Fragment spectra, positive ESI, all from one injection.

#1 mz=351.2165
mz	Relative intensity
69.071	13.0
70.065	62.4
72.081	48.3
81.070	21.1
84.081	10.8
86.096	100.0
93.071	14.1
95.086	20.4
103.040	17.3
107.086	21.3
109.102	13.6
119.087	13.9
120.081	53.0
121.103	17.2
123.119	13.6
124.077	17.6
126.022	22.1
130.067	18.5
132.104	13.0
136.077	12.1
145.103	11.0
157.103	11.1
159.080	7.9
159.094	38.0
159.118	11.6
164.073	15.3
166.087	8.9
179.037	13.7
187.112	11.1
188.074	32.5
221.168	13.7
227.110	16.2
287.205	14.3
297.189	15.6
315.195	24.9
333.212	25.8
Losses from the precursor: 2 H2O to 315.195. By mass alone: 120.081 C8H10N+, 109.102 C8H13+, 107.086 C8H11+, 95.086 C7H11+, 93.071 C7H9+, 86.096 C5H12N+, 84.081 C5H10N+, 81.070 C6H9+, 72.081 C4H10N+, 70.065 C4H8N+, 69.071 C5H9+. Possible markers: 120.081 (phenylalanine immonium), 86.096 (leucine or isoleucine immonium), 70.065 (proline immonium). Formula: undetermined. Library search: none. RT 2.8 min.

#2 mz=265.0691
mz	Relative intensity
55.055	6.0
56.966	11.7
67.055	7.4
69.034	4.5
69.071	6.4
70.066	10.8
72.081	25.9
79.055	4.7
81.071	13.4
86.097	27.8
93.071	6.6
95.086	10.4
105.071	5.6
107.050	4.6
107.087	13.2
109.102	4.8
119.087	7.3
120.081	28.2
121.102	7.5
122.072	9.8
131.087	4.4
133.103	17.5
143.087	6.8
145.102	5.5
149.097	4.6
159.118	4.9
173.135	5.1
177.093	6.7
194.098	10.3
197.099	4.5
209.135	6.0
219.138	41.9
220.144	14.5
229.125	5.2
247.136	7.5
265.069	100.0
Composition C12H10N4NaO2+; not identified further. Another ion of the same compound would help confirm this. RT 2.8 min.

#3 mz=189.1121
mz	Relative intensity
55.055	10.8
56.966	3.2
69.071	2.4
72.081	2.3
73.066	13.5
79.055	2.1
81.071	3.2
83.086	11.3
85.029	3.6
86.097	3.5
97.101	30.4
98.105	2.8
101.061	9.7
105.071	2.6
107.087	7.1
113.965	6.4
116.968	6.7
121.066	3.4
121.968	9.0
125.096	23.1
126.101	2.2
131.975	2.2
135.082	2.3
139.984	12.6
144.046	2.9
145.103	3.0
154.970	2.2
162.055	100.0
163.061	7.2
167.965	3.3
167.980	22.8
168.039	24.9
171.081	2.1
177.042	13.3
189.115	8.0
Likely formula C9H16O4 ([M+H]+, ion C9H17O4+). Some main peaks are unassigned, so the spectrum may be mixed. RT 2.8 min.

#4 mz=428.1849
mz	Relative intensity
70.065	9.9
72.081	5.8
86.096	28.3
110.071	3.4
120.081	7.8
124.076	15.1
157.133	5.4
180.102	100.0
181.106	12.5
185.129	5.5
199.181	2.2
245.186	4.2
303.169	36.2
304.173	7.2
Tentative composition C22H26N3O6+. A better scan would help confirm this. Estimated probability 0.59. RT 2.8 min.
Assigned peaks: 303.169 = C17H23N2O3+ (loss of C5H3NO3); 185.129 = C9H17N2O2+; 180.102 = C10H14NO2+; 157.133 = C8H17N2O+; 124.076 = C7H10NO+; 120.081 = C8H10N+; 86.096 = C5H12N+; 72.081 = C4H10N+; 70.065 = C4H8N+

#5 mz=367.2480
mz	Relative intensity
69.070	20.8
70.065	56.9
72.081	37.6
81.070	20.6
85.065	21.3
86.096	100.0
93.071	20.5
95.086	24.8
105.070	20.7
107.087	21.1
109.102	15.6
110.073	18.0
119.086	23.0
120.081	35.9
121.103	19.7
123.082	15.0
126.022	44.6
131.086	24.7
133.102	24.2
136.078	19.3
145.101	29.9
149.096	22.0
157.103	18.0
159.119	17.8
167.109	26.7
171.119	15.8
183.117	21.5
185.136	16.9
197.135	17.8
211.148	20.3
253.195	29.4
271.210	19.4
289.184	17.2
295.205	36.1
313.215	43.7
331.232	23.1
Losses from the precursor: 3 H2O to 313.215. By mass alone: 145.101 C11H13+, 133.102 C10H13+, 131.086 C10H11+, 123.082 C8H11O+, 120.081 C8H10N+, 119.086 C9H11+, 109.102 C8H13+, 107.087 C8H11+, 105.070 C8H9+, 95.086 C7H11+, 93.071 C7H9+, 86.096 C5H12N+, 81.070 C6H9+, 72.081 C4H10N+, 70.065 C4H8N+, 69.070 C5H9+. Possible markers: 120.081 (phenylalanine immonium), 86.096 (leucine or isoleucine immonium), 70.065 (proline immonium). Candidate ion formulas, none certain: C22H31N4O+ 0.12. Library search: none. RT 2.8 min.

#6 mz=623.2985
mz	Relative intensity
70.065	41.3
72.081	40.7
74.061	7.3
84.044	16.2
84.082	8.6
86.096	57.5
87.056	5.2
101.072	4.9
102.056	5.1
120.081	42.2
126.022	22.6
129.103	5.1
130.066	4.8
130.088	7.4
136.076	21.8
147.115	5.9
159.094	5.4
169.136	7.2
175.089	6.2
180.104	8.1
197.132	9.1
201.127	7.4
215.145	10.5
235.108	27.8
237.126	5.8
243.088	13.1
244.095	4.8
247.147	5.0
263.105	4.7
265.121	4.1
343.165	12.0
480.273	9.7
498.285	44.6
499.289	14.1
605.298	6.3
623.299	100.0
By mass alone: 129.103 C6H13N2O+, 120.081 C8H10N+, 102.056 C4H8NO2+, 101.072 C4H9N2O+, 87.056 C3H7N2O+, 86.096 C5H12N+, 84.082 C5H10N+, 84.044 C4H6NO+, 74.061 C3H8NO+, 72.081 C4H10N+, 70.065 C4H8N+. Possible markers: 120.081 (phenylalanine immonium), 86.096 (leucine or isoleucine immonium), 84.082 (lysine or pipecolate immonium). Formula: undetermined. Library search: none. RT 2.8 min.

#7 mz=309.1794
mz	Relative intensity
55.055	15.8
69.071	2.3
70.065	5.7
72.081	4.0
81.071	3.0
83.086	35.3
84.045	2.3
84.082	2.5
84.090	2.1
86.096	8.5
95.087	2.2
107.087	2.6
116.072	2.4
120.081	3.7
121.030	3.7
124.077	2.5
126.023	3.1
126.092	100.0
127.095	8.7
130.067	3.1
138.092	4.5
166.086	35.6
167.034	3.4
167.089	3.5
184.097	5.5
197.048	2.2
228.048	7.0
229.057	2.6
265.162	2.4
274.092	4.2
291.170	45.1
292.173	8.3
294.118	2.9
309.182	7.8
Tentative composition C16H25N2O4+. The call may need more than this one scan. Estimated probability 0.65. RT 2.8 min.
Assigned peaks: 309.182 = C16H25N2O4+ (precursor); 291.170 = C16H23N2O3+ (loss of H2O); 184.097 = C9H14NO3+ (loss of C7H11NO); 166.086 = C9H12NO2+ (loss of C7H13NO2); 138.092 = C8H12NO+ (loss of C8H13NO3); 126.092 = C7H12NO+ (loss of C9H13NO3); 86.096 = C5H12N+; 83.086 = C6H11+; 72.081 = C4H10N+; 70.065 = C4H8N+; 55.055 = C4H7+

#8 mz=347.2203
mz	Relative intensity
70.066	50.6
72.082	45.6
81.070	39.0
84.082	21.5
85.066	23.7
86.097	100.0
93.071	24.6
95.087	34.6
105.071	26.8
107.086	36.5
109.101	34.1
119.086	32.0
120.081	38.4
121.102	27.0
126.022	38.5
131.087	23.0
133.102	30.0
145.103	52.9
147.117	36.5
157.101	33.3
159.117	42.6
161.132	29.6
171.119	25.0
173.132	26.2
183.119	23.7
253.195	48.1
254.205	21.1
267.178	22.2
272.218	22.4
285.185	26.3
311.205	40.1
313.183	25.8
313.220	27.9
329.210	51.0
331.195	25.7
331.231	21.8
Losses from the precursor: H2O to 329.210. By mass alone: 159.117 C12H15+, 157.101 C12H13+, 147.117 C11H15+, 133.102 C10H13+, 121.102 C9H13+, 120.081 C8H10N+, 119.086 C9H11+, 109.101 C8H13+, 107.086 C8H11+, 95.087 C7H11+, 93.071 C7H9+, 86.097 C5H12N+, 84.082 C5H10N+, 81.070 C6H9+, 72.082 C4H10N+, 70.066 C4H8N+. Possible markers: 120.081 (phenylalanine immonium), 86.097 (leucine or isoleucine immonium), 84.082 (lysine or pipecolate immonium). Formula: undetermined. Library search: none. RT 2.8 min.

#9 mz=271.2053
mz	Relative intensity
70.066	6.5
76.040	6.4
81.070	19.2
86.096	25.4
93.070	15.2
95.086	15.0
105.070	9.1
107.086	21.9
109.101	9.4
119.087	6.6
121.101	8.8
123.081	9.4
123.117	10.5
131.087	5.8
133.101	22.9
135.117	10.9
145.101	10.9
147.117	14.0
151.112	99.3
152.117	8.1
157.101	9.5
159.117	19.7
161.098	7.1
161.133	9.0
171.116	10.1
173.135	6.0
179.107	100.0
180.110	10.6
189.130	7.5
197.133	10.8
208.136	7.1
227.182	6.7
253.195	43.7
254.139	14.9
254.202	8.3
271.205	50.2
Losses from the precursor: H2O to 253.195. By mass alone: 161.133 C12H17+, 157.101 C12H13+, 147.117 C11H15+, 145.101 C11H13+, 135.117 C10H15+, 133.101 C10H13+, 123.117 C9H15+, 121.101 C9H13+, 109.101 C8H13+, 107.086 C8H11+, 105.070 C8H9+, 95.086 C7H11+, 81.070 C6H9+, 70.066 C4H8N+. Formula: undetermined. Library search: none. RT 2.9 min.

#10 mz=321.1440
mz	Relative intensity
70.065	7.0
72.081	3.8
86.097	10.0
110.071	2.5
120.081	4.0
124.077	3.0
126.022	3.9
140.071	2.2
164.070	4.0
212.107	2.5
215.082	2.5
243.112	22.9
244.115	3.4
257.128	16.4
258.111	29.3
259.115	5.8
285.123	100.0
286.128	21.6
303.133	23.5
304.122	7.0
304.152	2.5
Likely formula C16H20N2O5 ([M+H]+, ion C16H21N2O5+). Estimated probability 0.89. RT 2.8 min.
Assigned peaks: 303.133 = C16H19N2O4+ (loss of H2O); 285.123 = C16H17N2O3+ (loss of 2 H2O); 258.111 = C15H16NO3+ (loss of CH5NO2); 257.128 = C15H17N2O2+ (loss of CH2O2 + H2O); 243.112 = C14H15N2O2+ (loss of C2H6O3); 164.070 = C9H10NO2+ (loss of C7H11NO3); 86.097 = C5H12N+; 70.065 = C4H8N+

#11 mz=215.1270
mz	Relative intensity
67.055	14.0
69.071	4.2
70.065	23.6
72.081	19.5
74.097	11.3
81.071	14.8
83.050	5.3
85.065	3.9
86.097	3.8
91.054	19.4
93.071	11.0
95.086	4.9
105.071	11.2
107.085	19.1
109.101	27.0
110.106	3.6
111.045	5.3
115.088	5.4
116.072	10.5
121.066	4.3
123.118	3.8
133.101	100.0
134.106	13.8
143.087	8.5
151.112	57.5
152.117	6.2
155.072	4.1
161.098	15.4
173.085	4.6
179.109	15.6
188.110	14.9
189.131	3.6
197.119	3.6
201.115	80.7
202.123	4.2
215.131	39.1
Losses from the precursor: CH2O2 + H2O to 151.112. By mass alone: 111.045 C6H7O2+, 109.101 C8H13+, 107.085 C8H11+, 93.071 C7H9+, 81.071 C6H9+, 74.097 C4H12N+, 72.081 C4H10N+, 70.065 C4H8N+, 67.055 C5H7+. Possible markers: 70.065 (proline immonium). Formula: undetermined. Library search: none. RT 2.8 min.

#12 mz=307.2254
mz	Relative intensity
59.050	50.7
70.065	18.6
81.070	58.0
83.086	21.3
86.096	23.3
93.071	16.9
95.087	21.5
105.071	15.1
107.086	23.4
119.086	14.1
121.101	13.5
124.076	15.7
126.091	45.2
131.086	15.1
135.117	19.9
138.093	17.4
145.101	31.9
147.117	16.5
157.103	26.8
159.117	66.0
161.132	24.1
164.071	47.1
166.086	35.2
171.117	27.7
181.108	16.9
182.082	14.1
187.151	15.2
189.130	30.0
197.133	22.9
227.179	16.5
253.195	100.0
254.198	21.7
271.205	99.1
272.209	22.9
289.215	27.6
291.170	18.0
Losses from the precursor: H2O to 289.215, 2 H2O to 271.205, 3 H2O to 253.195. By mass alone: 161.132 C12H17+, 147.117 C11H15+, 145.101 C11H13+, 135.117 C10H15+, 131.086 C10H11+, 121.101 C9H13+, 119.086 C9H11+, 107.086 C8H11+, 95.087 C7H11+, 93.071 C7H9+, 86.096 C5H12N+, 83.086 C6H11+, 81.070 C6H9+, 70.065 C4H8N+, 59.050 C3H7O+. Possible markers: 86.096 (leucine or isoleucine immonium), 70.065 (proline immonium). Formula: undetermined. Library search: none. RT 2.9 min.

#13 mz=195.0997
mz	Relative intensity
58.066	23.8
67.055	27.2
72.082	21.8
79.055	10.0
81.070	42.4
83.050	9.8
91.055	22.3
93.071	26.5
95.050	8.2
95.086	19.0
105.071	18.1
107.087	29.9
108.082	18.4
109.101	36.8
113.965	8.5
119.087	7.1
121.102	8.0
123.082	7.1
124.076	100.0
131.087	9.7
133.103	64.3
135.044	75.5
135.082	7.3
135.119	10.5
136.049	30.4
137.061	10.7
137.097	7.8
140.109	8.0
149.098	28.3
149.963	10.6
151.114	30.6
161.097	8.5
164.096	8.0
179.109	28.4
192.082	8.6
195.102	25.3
Tentative composition C11H15O3+. A better scan would help confirm this. RT 2.8 min.

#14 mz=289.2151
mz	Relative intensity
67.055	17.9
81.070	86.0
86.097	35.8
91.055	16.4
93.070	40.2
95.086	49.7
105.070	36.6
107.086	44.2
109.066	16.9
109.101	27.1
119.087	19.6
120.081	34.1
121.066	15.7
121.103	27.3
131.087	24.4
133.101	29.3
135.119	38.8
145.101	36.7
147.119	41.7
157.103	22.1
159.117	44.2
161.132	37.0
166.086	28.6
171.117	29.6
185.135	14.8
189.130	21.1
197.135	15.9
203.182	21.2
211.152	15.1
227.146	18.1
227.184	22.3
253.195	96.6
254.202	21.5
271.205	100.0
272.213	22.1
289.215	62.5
Losses from the precursor: H2O to 271.205, 2 H2O to 253.195. By mass alone: 171.117 C13H15+, 159.117 C12H15+, 145.101 C11H13+, 133.101 C10H13+, 109.101 C8H13+, 109.066 C7H9O+, 107.086 C8H11+, 105.070 C8H9+, 95.086 C7H11+, 93.070 C7H9+, 91.055 C7H7+, 86.097 C5H12N+, 81.070 C6H9+, 67.055 C5H7+. Possible markers: 91.055 (benzyl or tropylium), 86.097 (leucine or isoleucine immonium). Formula: undetermined. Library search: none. RT 2.8 min.

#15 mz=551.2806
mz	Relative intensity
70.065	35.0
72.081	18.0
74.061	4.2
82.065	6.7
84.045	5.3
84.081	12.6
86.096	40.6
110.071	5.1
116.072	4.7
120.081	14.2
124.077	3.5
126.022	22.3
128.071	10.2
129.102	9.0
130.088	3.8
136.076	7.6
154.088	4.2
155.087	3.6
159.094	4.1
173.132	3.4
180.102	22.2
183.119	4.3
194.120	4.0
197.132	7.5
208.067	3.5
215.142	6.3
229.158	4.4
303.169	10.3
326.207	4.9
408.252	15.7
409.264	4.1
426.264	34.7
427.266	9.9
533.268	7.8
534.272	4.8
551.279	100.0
Losses from the precursor: H2O to 533.268. By mass alone: 130.088 C6H12NO2+, 124.077 C7H10NO+, 120.081 C8H10N+, 116.072 C5H10NO2+, 86.096 C5H12N+, 84.081 C5H10N+, 84.045 C4H6NO+, 82.065 C5H8N+, 74.061 C3H8NO+, 72.081 C4H10N+, 70.065 C4H8N+. Possible markers: 120.081 (phenylalanine immonium), 86.096 (leucine or isoleucine immonium), 84.081 (lysine or pipecolate immonium). Candidate ion formulas, none certain: C24H43N2O12+ 0.22. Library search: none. RT 2.8 min.

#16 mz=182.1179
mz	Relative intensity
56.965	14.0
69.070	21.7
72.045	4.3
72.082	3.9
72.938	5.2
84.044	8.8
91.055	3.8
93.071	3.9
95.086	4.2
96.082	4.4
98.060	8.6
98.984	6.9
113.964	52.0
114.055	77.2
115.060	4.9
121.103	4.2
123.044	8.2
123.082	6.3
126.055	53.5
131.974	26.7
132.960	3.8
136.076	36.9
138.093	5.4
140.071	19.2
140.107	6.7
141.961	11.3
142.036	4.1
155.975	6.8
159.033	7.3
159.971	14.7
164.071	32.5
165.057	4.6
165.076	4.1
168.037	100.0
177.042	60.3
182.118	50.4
Likely formula C10H15NO2 ([M+H]+, ion C10H16NO2+). Some main peaks are unassigned, so the spectrum may be mixed. RT 2.8 min.

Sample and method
Organism: Mus musculus
MS platform: Q-Exactive
Study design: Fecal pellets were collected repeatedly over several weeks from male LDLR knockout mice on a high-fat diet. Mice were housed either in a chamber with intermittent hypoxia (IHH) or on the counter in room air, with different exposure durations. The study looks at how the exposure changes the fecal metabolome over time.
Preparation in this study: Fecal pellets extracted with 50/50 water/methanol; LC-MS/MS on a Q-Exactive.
Cage: 10
Dose: 4 weeks
Treatment: intermittent hypoxia (IHH)
Latitude and longitude as deposited: 32.84 N, 117.26 W
Genotype: LDLR knockout
Setting: In chamber
Extract: 50/50 water/methanol
Material: feces
Medium: high-fat diet
Time: collection 7
Study: Mouse Fecal Metabolites
